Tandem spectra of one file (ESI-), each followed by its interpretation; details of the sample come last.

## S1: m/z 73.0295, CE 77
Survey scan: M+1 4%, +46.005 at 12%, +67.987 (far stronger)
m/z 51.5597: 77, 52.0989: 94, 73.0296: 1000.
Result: Best ion formula, uncertain: C3H5O2-. This scan alone may not settle the call. It comes off at 9.5 min.

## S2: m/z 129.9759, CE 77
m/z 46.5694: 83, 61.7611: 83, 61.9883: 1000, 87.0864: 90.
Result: Probably not a sample metabolite as such: salt cluster ion, CHNO5Na-. This scan alone may not settle the call. (p = 0.95). It comes off at 9.5 min.

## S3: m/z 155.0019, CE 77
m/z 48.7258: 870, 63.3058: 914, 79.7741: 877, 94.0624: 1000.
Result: Best ion formula, uncertain: C3H7O5S-. This scan alone may not settle the call. Much of the strong signal is not assigned to this ion. It comes off at 9.5 min.

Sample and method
Organism: Escherichia coli
Instrument: Thermo Orbitrap Exploris 240
Strain: clinical isolate
Time: 4 h
Treatment: untreated growth control
Material: bacterial cell pellet
Project: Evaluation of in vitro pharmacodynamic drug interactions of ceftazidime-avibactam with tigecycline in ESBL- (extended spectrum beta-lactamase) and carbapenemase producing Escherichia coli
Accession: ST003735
